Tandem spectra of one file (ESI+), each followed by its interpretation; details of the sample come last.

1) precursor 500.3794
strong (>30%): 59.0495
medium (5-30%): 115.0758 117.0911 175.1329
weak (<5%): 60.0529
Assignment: [M+NH4]+ of C24H50O9, probably PPG (8), CC(O)COC(C)COC(C)COC(C)COC(C)COC(C)COC(C)COC(C)CO. Likely class: Organooxygen compounds. Retention time: 4.0 min.
Structure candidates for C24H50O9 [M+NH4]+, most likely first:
- PPG (8), CC(O)COC(C)COC(C)COC(C)COC(C)COC(C)COC(C)COC(C)CO 0.71
- CC(O)COC(C)COC(C)COC(C)COCC(C)OCC(C)OCC(C)OCC(C)O 0.06
- not listed 0.23
Peak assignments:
- m/z 59.0495 C3H7O+
- m/z 115.0758 C6H11O2+
- m/z 117.0911 C6H13O2+
- m/z 175.1329 C9H19O3+

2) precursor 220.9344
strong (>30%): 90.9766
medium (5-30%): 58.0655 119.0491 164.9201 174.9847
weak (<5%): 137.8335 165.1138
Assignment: Likely inorganic or metal-containing ion. This scan alone may not settle the call. Retention time: 4.0 min.

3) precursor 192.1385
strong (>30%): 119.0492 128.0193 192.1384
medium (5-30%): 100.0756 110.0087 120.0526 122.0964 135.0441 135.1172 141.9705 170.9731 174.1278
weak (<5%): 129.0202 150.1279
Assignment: Ion C12H18NO+, likely [M+H]+ of C12H17NO; structure open. Retention time: 4.0 min.
Structure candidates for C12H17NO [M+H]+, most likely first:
- DEET, CCN(CC)C(=O)c1cccc(C)c1 0.36
- N,N-diethyl-4-methylbenzamide, CCN(CC)C(=O)c1ccc(C)cc1 0.07
- not listed 0.57
Peak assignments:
- m/z 100.0756 C5H10NO+ loss of C7H8
- m/z 119.0492 C8H7O+ loss of C4H11N
- m/z 122.0964 C8H12N+ loss of C4H6O
- m/z 135.1172 C10H15+ loss of C2H3NO
- m/z 150.1279 C10H16N+ loss of C2H2O
- m/z 174.1278 C12H16N+ loss of H2O
- m/z 192.1384 precursor

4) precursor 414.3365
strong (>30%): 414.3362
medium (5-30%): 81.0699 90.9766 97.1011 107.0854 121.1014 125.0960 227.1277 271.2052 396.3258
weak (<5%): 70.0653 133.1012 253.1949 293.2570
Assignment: Tentatively Solasodine, CC1CCC2(NC1)OC1CC3C4CC=C5CC(O)CCC5(C)C4CCC3(C)C1C2C (C27H43NO2, [M+H]+). Likely class: Steroids and steroid derivatives. Retention time: 4.0 min.
Structure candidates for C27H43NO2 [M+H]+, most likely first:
- Solasodine, CC1CCC2(NC1)OC1CC3C4CC=C5CC(O)CCC5(C)C4CCC3(C)C1C2C 0.58
- CC1CCC2(OC1)OC1CC3C4CC=C5CC(N)CCC5(C)C4CCC3(C)C1C2C 0.08
- CC1CCC2(NC1)OC1CC3C4CC=C5CC(O)CCC5(C)C4CCC3C1(C)C2C 0.06
- CC1CCC2(NC1)OC1CC3C4CCC5CCC=C(O)C5(C)C4CCC3(C)C1C2C 0.06
- not listed 0.22
Peak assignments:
- m/z 70.0653 C4H8N+
- m/z 81.0699 C6H9+
- m/z 97.1011 C7H13+
- m/z 107.0854 C8H11+
- m/z 121.1014 C9H13+
- m/z 125.0960 C8H13O+
- m/z 133.1012 C10H13+
- m/z 253.1949 C19H25+ loss of C8H19NO2
- m/z 271.2052 C19H27O+ loss of C8H17NO
- m/z 396.3258 C27H42NO+ loss of H2O
- m/z 414.3362 precursor

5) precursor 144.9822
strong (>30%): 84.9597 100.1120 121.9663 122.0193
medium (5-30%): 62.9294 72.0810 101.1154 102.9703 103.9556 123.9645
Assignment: Likely inorganic or metal-containing ion. Retention time: 4.0 min.

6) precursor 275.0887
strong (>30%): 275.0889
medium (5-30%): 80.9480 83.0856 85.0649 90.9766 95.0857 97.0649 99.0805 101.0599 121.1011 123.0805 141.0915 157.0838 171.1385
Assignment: Tentative composition C13H16NaO5+. Retention time: 4.0 min.
Structure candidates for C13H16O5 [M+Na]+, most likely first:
- CCOC(=O)C1CC(=O)C(=C(O)C2CC2)C(=O)C1 0.32
- 2-(4-propan-2-yloxyphenyl)butanedioic acid, CC(C)Oc1ccc(C(CC(=O)O)C(=O)O)cc1 0.03
- not listed 0.65
Peak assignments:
- m/z 83.0856 C6H11+ loss of C7H5NaO5
- m/z 85.0649 C5H9O+ loss of C8H7NaO4
- m/z 95.0857 C7H11+ loss of C6H5NaO5
- m/z 97.0649 C6H9O+ loss of C7H7NaO4
- m/z 99.0805 C6H11O+ loss of C7H5NaO4
- m/z 101.0599 C5H9O2+ loss of C8H7NaO3
- m/z 121.1011 C9H13+ loss of C4H3NaO5
- m/z 123.0805 C8H11O+ loss of C5H5NaO4
- m/z 141.0915 C8H13O2+ loss of C5H3NaO3
- m/z 275.0889 precursor

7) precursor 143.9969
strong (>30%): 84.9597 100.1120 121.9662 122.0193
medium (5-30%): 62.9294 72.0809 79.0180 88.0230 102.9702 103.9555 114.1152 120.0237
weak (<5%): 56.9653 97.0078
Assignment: Fragments with one fitting formula: 79.0180 C5H3O+. Retention time: 4.0 min.

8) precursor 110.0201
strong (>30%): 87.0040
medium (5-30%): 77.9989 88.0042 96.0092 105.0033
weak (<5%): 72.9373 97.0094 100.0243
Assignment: Reads as magnesium adduct ion (MgC2H4N3O+). This scan alone may not settle the call. Retention time: 4.0 min.

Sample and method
Source: Homo sapiens
MS platform: Q Exactive
Preparation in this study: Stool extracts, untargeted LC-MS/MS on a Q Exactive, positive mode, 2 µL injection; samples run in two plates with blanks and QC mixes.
Clinical group: schizophrenia
Method: positive mode, Q Exactive
Material: stool
Title: Schizophrenia and aging study
